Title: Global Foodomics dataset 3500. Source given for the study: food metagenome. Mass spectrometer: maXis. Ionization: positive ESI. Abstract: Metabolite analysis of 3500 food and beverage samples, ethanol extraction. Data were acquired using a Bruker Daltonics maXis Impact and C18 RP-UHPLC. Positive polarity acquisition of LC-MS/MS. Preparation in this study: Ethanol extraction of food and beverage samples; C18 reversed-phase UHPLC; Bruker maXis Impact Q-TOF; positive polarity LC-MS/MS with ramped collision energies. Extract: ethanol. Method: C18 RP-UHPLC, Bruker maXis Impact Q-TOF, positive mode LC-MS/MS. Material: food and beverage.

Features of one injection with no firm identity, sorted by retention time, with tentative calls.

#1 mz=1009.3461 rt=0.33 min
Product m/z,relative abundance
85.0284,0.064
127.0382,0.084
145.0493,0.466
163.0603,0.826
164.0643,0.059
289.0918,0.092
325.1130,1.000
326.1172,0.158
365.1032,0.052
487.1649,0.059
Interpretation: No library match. No formula scored well. By mass alone: 163.0603 C6H11O5+, 85.0284 C4H5O2+. Commonly read as 163.0603 (hexose oxonium), though other structures fit.

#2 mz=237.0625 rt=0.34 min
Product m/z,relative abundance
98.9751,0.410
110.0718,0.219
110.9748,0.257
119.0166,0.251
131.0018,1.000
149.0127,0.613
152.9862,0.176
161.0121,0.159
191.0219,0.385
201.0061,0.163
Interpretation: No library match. No formula scored well. By mass alone: 110.0718 C5H8N3+. Commonly read as 110.0718 (histidine immonium), though other structures fit.

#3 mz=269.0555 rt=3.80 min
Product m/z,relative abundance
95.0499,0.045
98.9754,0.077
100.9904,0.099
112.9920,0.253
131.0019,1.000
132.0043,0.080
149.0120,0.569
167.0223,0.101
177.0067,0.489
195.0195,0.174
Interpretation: Likely metal adduct ion.

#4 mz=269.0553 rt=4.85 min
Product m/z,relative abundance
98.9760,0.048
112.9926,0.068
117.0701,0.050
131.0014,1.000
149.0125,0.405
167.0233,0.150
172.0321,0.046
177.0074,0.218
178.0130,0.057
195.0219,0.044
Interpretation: Likely metal adduct ion.

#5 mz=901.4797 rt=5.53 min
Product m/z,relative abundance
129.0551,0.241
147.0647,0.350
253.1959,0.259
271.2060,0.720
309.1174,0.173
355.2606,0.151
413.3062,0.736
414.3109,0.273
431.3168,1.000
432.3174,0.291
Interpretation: Tentatively CC1OC(OC2C(OC3CCC4(C)C(=CCC5C4CCC4(C)C5CC5OC6(CCC(CO)CO6)C(C)C54)C3)OC(CO)C(O)C2OC2OC(CO)C(O)C(O)C2O)C(O)C(O)C1O or a related isomer (C45H72O18, [M+H]+). Likely class: Steroids and steroid derivatives.
Peak assignments: 129.0551 = C6H9O3+; 147.0647 = C6H11O4+; 253.1959 = C19H25+; 271.2060 = C19H27O+; 309.1174 = C12H21O9+; 413.3062 = C27H41O3+; 431.3168 = C27H43O4+

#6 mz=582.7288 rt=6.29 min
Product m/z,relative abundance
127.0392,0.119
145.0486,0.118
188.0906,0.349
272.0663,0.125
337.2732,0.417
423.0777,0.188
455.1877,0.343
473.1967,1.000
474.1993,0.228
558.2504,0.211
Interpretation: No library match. No formula scored well. By mass alone: 127.0392 C6H7O3+.

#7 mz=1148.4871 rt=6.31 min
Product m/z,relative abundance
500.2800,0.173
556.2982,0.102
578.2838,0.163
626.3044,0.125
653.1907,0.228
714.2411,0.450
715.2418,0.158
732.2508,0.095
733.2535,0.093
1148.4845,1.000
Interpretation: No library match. No formula scored well.

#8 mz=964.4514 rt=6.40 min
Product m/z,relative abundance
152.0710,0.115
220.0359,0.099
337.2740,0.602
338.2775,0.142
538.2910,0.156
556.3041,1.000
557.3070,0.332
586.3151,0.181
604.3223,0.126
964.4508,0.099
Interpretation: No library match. No formula scored well. By mass alone: 152.0710 C8H10NO2+.

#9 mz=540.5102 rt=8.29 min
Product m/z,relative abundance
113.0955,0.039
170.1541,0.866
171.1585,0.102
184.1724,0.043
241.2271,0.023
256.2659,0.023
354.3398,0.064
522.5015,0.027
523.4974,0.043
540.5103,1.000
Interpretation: Tentative composition C32H66N3O3+.
Peak assignments: 113.0955 = C7H13O+; 170.1541 = C10H20NO+; 540.5103 = C32H66N3O3+ precursor

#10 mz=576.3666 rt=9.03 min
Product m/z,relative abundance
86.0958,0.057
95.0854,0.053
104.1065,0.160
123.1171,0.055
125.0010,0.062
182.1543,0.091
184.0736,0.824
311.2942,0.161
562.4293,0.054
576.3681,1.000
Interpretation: Ion C29H55NO8P+, likely [M+H]+ of C29H54NO8P; structure open.
Peak assignments: 86.0958 = C5H12N+; 95.0854 = C7H11+; 104.1065 = C5H14NO+; 123.1171 = C9H15+; 182.1543 = C11H20NO+; 184.0736 = C5H15NO4P+; 311.2942 = C20H39O2+; 576.3681 = C29H55NO8P+ precursor
Structure candidates for C29H54NO8P [M+H]+, most likely first: 0.06 CCCCCc1cc(C)c(CCCCCCCCCCC(=O)OC(CO)COP(=O)([O-])OCC[N+](C)(C)C)o1 (in silico); 0.05 CCCCCc1cc(C)c(CCCCCCCCCCC(=O)OCC(O)COP(=O)([O-])OCC[N+](C)(C)C)o1 (in silico); 0.89 something else

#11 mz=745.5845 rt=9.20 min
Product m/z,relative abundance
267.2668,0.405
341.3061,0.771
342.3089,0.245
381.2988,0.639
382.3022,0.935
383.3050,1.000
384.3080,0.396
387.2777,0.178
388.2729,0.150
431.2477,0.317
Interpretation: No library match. No formula scored well.

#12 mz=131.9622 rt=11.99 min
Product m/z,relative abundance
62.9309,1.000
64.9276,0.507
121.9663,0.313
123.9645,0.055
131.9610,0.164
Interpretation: Likely inorganic or metal-containing ion.

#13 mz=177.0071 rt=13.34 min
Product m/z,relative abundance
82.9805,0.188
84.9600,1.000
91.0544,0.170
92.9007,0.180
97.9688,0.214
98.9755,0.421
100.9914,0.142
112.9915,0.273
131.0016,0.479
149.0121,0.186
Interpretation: Reads as calcium adduct ion (CaC4H9O5+).
